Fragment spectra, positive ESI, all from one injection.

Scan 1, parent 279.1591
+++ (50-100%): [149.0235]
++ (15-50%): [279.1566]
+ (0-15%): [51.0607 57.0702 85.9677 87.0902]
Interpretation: Likely formula C16H22O4 ([M+H]+, ion C16H23O4+). Likely class: Benzene and substituted derivatives. RT 33.8 min.
Possible structures for C16H22O4 [M+H]+ (probability): Dibutyl phthalate, CCCCOC(=O)c1ccccc1C(=O)OCCCC (26%) | Diisobutyl phthalate, CC(C)COC(=O)c1ccccc1C(=O)OCC(C)C (18%) | MEHP, CCCCC(CC)COC(=O)c1ccccc1C(=O)O (5%) | Octyl hydrogen phthalate, CCCCCCCCOC(=O)c1ccccc1C(=O)O (4%) | other (47%)
Assigned peaks: 57.0702 C4H9+ | 149.0235 C8H5O3+ | 279.1566 precursor

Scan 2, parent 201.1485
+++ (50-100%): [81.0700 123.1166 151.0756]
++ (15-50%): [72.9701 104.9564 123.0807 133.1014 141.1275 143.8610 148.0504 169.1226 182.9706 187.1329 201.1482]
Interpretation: Likely formula C11H20O3 ([M+H]+, ion C11H21O3+). RT 25.0 min.
Assigned peaks: 81.0700 C6H9+ | 123.0807 C8H11O+ (loss of C3H10O2) | 123.1166 C9H15+ (loss of C2H6O3) | 133.1014 C10H13+ (loss of CH8O3) | 141.1275 C9H17O+ (loss of C2H4O2) | 169.1226 C10H17O2+ (loss of CH4O) | 187.1329 C10H19O3+ (loss of CH2) | 201.1482 precursor

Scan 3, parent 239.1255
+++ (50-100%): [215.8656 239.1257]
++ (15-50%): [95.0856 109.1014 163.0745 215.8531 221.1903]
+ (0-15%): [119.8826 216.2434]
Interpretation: The ion is C11H20NaO4+. Another ion of the same compound would help confirm this. RT 23.2 min.

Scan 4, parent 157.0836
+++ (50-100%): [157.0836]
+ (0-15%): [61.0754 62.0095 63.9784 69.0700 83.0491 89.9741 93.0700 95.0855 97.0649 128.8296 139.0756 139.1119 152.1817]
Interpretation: Best ion formula, uncertain: C6H14NaO3+. This spectrum alone may not be enough to confirm it. RT 34.1 min.

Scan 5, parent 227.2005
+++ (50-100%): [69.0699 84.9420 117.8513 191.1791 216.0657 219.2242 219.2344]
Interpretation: Best ion formula, uncertain: C14H27O2+. RT 24.6 min.

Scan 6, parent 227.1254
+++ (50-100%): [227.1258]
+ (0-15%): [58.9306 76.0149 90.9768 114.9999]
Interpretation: Best ion formula, uncertain: C10H20NaO4+. RT 27.5 min.

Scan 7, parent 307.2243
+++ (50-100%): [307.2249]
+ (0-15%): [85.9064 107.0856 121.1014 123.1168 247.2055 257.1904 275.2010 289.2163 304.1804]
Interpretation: The ion is C17H32NaO3+. Another ion of the same compound would help confirm this. RT 23.4 min.

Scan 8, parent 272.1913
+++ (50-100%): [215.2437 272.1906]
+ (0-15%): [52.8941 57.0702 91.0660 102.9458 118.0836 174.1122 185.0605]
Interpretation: Low-mass fragments fit 57.0702 C4H9+. RT 30.3 min.

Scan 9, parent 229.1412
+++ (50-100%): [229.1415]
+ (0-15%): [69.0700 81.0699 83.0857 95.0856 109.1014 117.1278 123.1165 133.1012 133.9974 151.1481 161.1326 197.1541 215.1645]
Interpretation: Low-mass fragments fit 123.1165 C9H15+, 117.1278 C7H17O+. RT 23.1 min.

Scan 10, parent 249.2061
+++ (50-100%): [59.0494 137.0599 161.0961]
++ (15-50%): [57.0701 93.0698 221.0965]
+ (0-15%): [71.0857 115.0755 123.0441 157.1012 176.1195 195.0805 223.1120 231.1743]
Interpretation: Likely formula C13H28O4 ([M+H]+, ion C13H29O4+). RT 37.8 min.

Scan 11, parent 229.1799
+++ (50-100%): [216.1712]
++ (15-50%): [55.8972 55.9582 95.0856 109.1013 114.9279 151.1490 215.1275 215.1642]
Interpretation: Likely formula C13H24O3 ([M+H]+, ion C13H25O3+). RT 25.8 min.
Assigned peaks: 95.0856 C7H11+ | 109.1013 C8H13+ | 151.1490 C11H19+ (loss of C2H6O3) | 215.1642 C12H23O3+ (loss of CH2)

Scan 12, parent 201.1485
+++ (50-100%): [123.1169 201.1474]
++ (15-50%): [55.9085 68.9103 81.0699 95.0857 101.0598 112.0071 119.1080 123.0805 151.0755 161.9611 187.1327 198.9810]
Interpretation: Best ion formula, uncertain: C11H21O3+. RT 23.9 min.
Possible structures for C11H20O3 [M+H]+ (probability): Clarycet, CCCC1CC(C)(OC(C)=O)CCO1 (10%) | other (90%)
Assigned peaks: 81.0699 C6H9+ | 95.0857 C7H11+ | 101.0598 C5H9O2+ | 123.0805 C8H11O+ (loss of C3H10O2) | 123.1169 C9H15+ (loss of C2H6O3) | 187.1327 C10H19O3+ (loss of CH2) | 201.1474 precursor

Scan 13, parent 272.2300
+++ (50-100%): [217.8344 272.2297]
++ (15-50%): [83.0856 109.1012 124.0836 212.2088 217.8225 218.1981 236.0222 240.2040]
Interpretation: Best ion formula, uncertain: C16H31O3+. The selected precursor is its M+1 isotope peak. RT 23.8 min.

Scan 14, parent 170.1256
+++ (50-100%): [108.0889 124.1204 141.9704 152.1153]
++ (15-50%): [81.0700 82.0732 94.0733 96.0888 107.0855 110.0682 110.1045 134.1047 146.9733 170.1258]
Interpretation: The ion is C10H17O2+. The selected precursor is its M+1 isotope peak. RT 37.7 min.

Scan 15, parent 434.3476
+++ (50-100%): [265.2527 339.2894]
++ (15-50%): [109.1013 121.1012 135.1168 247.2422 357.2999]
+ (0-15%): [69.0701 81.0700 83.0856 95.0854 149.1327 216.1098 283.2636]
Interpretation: Likely formula C23H44O6 ([M+NH4]+, ion C23H48NO6+). RT 23.7 min.
Assigned peaks: 69.0701 C5H9+ | 81.0700 C6H9+ | 83.0856 C6H11+ | 95.0854 C7H11+ | 109.1013 C8H13+ | 121.1012 C9H13+ | 135.1168 C10H15+ | 149.1327 C11H17+ | 283.2636 C18H35O2+ | 339.2894 C21H39O3+ (loss of C2H9NO3) | 357.2999 C21H41O4+ (loss of C2H7NO2)

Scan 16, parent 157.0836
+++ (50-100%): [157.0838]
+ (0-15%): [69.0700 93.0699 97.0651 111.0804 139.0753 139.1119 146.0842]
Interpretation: Best ion formula, uncertain: C6H14NaO3+. A better scan would help confirm this. RT 30.7 min.

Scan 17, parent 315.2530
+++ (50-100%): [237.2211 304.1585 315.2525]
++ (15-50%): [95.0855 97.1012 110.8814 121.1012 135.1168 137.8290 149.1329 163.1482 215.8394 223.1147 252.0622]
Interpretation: Best ion formula, uncertain: C18H35O4+. RT 25.9 min.

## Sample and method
Source given for the study: environmental samples
Run details: method: laboratory 24; extract: PPL solid-phase extraction; material: algae extract 5% in marine DOM
Dataset: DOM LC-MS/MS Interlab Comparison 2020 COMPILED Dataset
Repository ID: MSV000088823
